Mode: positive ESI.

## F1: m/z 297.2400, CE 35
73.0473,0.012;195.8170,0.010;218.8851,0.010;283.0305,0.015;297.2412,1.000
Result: The ion is C16H34NaO3+. This ion alone may not settle the call. Retention time: 540 s.

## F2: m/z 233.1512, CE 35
57.0339,1.000 = C3H5O+;59.0495,0.324 = C3H7O+;60.9840,0.032;63.9143,0.035;72.0447,0.065;80.9483,0.035;81.0704,0.059 = C6H9+;97.0648,0.042 = C6H9O+;99.0806,0.035;115.0758,0.052 = C6H11O2+;133.8450,0.035;141.0663,0.069;155.1723,0.035;159.1171,0.073 = C12H15+ loss of CH7NaO2;233.1519,0.336 = C13H22NaO2+ (precursor)
Result: C13H22NaO2+; most likely C13H22O2 as [M+Na]+. No structure assigned. This ion alone may not settle the call. (p = 0.88) The spectrum may be mixed. Retention time: 540 s.

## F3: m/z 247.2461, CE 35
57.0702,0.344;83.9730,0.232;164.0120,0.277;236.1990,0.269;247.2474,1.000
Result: Best ion formula, uncertain: C14H32NO2+. What was isolated is the M+1 isotope of that ion. The spectrum may be mixed. Retention time: 541 s.

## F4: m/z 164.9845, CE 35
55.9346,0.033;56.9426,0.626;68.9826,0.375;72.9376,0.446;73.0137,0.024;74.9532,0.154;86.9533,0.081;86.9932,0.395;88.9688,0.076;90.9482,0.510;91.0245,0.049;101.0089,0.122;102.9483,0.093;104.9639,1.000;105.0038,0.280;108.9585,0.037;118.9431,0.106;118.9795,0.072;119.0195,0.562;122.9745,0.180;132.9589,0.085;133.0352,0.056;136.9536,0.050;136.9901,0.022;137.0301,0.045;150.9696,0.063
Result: Likely inorganic or metal-containing ion. (p = 0.80). Retention time: 541 s.

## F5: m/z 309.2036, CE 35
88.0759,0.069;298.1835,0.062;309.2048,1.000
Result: The ion is C16H30NaO4+. This ion alone may not settle the call. Retention time: 541 s.

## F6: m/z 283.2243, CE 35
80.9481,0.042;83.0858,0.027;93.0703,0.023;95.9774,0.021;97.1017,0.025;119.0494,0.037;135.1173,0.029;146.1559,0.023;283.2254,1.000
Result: The ion is C15H32NaO3+. This ion alone may not settle the call. Retention time: 541 s.

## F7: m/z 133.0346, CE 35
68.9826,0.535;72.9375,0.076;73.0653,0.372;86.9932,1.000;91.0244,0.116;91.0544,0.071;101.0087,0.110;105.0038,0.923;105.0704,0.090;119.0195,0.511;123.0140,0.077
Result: Likely magnesium adduct ion: MgC3H9O4+. (p = 0.97) The spectrum may be mixed. Retention time: 542 s.

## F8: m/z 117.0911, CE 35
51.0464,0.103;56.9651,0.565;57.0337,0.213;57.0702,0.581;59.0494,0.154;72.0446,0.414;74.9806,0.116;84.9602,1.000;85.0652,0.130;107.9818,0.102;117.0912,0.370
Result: C6H13O2+; most likely C6H12O2 as [M+H]+. No structure assigned. Much of the strong signal is not assigned to this ion. The spectrum may be mixed. Retention time: 542 s.

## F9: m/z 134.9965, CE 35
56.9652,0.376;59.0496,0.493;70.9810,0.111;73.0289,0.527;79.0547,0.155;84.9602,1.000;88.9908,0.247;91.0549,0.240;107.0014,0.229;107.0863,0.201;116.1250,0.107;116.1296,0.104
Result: Likely metal adduct ion. This scan alone may not settle the call. (p = 0.83). Retention time: 542 s.

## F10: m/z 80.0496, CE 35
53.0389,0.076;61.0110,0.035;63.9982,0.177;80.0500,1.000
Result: Best ion formula, uncertain: C5H6N+. Retention time: 542 s.

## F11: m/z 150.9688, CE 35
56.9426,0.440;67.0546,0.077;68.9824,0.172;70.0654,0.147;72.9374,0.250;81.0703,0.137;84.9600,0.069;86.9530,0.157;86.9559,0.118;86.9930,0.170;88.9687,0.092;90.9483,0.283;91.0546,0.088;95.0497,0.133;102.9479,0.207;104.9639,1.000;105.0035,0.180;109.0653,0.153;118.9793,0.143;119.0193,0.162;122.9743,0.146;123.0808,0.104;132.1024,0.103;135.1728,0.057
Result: Likely inorganic or metal-containing ion. (p = 0.80). Retention time: 542 s.

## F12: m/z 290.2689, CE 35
69.8902,0.124;74.0602,0.173 = C3H8NO+;92.8844,0.124;118.0870,0.710 = C5H12NO2+;170.1169,0.130;228.2349,0.126;290.2699,1.000 = C16H36NO3+ (precursor)
Result: Best ion formula, uncertain: C16H36NO3+. This scan alone may not settle the call. (p = 0.80). Retention time: 543 s.
Ranked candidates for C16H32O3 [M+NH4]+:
  16-hydroxypalmitic acid, O=C(O)CCCCCCCCCCCCCCCO (0.11)
  something else (0.89)

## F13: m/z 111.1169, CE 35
55.0545,0.651 = C4H7+ loss of C4H8;60.0401,0.311;63.9545,0.298;69.0701,1.000 = C5H9+ loss of C3H6;91.0544,0.388;92.1091,0.313
Result: The ion is C8H15+. This scan alone may not settle the call. (p = 0.98). Retention time: 543 s.

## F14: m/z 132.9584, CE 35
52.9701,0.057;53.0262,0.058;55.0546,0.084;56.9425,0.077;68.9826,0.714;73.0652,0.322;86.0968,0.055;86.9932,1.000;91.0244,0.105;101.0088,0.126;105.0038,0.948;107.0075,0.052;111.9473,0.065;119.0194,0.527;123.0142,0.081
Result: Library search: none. No confident formula. Retention time: 544 s.

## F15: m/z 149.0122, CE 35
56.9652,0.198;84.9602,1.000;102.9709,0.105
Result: Likely calcium adduct ion: CaC3H9O4+. (p = 0.96). Retention time: 544 s.

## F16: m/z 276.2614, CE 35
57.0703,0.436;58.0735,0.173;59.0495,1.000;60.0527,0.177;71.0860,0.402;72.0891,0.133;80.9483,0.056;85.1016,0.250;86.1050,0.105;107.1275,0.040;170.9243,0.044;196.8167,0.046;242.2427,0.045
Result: C16H35O3+; most likely C16H34O3 as [M+H]+. No structure assigned. What was isolated is the M+1 isotope of that ion. (p = 0.92). Retention time: 544 s.

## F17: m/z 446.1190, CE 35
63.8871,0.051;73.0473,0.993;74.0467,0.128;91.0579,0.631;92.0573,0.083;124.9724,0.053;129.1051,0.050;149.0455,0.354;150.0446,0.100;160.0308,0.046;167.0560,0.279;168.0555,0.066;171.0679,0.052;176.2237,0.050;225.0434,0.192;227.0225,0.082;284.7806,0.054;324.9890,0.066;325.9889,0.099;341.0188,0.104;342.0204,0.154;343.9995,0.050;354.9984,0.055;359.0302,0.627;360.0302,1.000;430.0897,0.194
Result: Likely siloxane background ion. (p = 0.95). Retention time: 544 s.

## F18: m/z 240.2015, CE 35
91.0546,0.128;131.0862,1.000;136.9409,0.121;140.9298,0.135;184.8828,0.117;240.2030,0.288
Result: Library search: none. No confident formula. Retention time: 544 s.

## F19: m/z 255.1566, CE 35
55.0545,0.057 = C4H7+;55.0567,0.030;57.0701,0.092 = C4H9+;69.0702,0.065 = C5H9+;71.0858,0.043 = C5H11+;81.0702,0.057 = C6H9+;83.0858,0.062 = C6H11+;93.0702,0.044 = C7H9+;95.0858,0.089 = C7H11+;122.9157,0.030;130.1595,0.051;135.1174,0.040 = C10H15+;213.1105,0.034 = C9H18NaO4+ loss of C3H6;237.1493,0.039;241.8747,0.029;246.0321,0.029;255.1577,1.000 = C12H24NaO4+ (precursor)
Result: C12H24NaO4+; most likely C12H24O4 as [M+Na]+. No structure assigned. This scan alone may not settle the call. (p = 0.70) The spectrum may be mixed. Retention time: 545 s.

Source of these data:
Species: Vibrio cholerae
MS platform: Thermo Fusion Orbitrap
Material: bacterial cells
Method: rp pos
Strain: N16961 background
Dataset: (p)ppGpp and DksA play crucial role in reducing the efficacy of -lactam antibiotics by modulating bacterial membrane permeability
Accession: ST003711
